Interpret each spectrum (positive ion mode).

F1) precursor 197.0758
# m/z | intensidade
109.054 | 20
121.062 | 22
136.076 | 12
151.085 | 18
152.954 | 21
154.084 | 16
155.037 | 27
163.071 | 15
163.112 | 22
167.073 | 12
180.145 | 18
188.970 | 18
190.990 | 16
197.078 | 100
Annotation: Tentative composition C8H14NaO4+. A better scan would help confirm this. Some main peaks are unassigned, so the spectrum may be mixed. RT = 0.8 min

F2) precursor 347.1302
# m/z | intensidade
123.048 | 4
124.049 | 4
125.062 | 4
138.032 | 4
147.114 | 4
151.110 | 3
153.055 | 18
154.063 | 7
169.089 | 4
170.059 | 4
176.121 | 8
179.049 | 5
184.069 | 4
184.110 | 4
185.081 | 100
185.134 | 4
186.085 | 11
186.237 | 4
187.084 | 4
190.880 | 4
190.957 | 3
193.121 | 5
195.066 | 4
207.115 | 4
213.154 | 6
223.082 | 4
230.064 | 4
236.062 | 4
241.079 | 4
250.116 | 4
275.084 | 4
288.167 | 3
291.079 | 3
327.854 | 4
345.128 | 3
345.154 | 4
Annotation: Tentative composition C15H23O9+. RT = 2.2 min

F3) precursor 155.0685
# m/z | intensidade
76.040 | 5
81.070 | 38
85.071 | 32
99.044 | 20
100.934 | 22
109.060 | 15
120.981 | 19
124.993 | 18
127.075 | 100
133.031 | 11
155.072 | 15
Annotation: The ion is C8H11O3+. A better scan would help confirm this. RT = 2.5 min

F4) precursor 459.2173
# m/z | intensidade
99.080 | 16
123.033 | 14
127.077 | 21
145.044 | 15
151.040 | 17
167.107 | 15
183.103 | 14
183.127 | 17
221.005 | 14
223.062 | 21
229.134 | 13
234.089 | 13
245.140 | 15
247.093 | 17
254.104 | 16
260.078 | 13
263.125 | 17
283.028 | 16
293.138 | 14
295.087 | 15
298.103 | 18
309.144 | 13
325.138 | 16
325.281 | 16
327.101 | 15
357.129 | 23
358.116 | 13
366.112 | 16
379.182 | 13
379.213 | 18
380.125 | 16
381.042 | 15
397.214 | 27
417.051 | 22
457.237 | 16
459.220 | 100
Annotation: Tentative composition C20H36NaO10+. This ion alone may not settle the call. RT = 3.5 min

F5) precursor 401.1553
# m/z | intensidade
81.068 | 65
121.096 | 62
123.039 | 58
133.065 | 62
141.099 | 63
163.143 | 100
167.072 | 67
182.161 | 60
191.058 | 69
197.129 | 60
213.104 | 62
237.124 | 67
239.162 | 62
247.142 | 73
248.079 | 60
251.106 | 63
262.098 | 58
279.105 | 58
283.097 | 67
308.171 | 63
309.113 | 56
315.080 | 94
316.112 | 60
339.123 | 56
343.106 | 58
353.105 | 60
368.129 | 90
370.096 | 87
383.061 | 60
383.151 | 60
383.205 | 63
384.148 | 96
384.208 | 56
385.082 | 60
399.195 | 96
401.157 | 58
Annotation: Tentative composition C22H25O7+. A better scan would help confirm this. Some main peaks are unassigned, so the spectrum may be mixed. RT = 3.7 min

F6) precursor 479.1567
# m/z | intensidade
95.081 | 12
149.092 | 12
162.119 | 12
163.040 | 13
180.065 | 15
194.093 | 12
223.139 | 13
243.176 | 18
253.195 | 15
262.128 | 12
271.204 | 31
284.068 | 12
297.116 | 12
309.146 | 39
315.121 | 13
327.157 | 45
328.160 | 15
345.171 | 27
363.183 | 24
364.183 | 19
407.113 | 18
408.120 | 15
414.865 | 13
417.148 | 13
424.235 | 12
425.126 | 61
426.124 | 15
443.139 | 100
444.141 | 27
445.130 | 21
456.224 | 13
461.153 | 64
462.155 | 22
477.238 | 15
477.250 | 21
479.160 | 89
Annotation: Losses from the precursor: 2 H2O to 443.139, 3 H2O to 425.126. RT = 4.0 min

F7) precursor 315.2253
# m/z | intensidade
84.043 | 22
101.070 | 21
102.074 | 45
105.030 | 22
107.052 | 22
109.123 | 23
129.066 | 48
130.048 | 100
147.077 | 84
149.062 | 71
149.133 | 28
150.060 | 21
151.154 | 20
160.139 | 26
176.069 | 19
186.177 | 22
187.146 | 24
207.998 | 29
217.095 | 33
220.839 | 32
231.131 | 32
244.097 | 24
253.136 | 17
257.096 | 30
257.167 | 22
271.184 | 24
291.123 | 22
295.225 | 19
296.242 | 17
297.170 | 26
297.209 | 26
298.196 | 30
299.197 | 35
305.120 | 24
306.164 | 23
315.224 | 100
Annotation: The ion is C16H31N2O4+. A better scan would help confirm this. RT = 4.4 min

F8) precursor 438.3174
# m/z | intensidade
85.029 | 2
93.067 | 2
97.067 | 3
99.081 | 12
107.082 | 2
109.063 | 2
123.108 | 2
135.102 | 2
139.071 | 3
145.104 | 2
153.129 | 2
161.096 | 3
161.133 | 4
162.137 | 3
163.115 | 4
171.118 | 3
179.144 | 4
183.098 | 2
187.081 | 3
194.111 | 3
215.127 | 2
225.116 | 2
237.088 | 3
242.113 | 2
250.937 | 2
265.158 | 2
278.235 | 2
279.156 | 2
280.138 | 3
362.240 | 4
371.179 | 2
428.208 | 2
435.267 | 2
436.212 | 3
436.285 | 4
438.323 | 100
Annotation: Low-mass fragments fit 153.129 C10H17O+, 97.067 C6H9O+. RT = 4.9 min

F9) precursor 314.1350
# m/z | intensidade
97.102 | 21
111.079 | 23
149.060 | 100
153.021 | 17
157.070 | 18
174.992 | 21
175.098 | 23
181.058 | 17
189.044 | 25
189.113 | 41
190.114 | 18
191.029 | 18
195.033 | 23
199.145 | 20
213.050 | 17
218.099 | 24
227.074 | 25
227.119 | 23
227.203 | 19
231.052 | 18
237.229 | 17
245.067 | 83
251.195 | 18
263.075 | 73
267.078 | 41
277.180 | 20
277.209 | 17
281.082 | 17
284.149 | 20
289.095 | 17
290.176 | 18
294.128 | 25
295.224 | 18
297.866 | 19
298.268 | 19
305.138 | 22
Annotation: Losses from the precursor: HF to 294.128. Low-mass fragments fit 97.102 C7H13+. RT = 5.0 min

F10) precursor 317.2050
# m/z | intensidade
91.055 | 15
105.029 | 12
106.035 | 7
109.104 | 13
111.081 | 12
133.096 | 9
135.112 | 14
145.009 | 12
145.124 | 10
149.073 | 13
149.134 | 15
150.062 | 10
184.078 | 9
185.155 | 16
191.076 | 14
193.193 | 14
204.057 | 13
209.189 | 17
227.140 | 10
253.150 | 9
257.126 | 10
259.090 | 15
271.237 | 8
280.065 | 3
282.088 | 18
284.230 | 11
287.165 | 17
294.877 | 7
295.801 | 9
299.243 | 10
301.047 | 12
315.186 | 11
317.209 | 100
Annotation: Tentative composition C18H30NaO3+. This ion alone may not settle the call. RT = 6.1 min

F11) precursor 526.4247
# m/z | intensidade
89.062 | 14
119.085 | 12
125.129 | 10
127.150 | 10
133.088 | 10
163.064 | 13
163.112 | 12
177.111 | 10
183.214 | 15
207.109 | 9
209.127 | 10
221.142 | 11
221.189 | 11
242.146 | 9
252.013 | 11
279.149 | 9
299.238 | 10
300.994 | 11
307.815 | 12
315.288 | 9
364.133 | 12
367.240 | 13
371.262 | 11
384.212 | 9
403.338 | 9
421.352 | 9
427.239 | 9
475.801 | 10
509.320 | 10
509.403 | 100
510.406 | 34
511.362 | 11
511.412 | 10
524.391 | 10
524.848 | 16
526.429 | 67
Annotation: Losses from the precursor: NH3 to 509.403. Tentative composition C27H60NO8+. A better scan would help confirm this. RT = 7.0 min

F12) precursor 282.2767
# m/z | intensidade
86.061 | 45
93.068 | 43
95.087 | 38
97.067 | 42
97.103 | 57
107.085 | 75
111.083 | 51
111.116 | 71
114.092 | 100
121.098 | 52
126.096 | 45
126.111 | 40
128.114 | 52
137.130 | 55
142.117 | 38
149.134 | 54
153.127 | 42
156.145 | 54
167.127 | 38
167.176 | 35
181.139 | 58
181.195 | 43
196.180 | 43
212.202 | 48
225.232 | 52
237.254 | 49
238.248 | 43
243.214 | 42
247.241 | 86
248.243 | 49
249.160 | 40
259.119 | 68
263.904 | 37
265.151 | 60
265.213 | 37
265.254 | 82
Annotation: Losses from the precursor: H2O + NH3 to 247.241, CH3NO to 237.254. Tentative composition C18H36NO+. RT = 7.2 min

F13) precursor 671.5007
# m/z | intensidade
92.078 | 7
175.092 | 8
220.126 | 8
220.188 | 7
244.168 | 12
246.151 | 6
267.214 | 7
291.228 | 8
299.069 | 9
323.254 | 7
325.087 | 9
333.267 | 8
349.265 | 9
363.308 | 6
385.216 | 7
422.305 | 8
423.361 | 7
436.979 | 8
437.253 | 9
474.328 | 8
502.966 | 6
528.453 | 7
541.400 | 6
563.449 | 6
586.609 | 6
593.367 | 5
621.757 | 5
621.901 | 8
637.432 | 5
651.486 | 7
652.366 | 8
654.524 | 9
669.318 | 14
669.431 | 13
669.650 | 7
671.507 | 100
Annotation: Tentative composition C36H72NaO9+. This ion alone may not settle the call. RT = 7.9 min

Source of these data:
Organism or sample type: Homo sapiens
Instrument: maXis
Study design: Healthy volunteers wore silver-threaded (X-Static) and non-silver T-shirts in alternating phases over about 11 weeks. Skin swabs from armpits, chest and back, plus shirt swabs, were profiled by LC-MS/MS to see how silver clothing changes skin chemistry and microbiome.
Time: Week 4
Material: skin swab, armpit
Method: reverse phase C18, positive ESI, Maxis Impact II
Clinical group: healthy
Data set: Lululemon clothes study
Keywords: clothes, beauty
MassIVE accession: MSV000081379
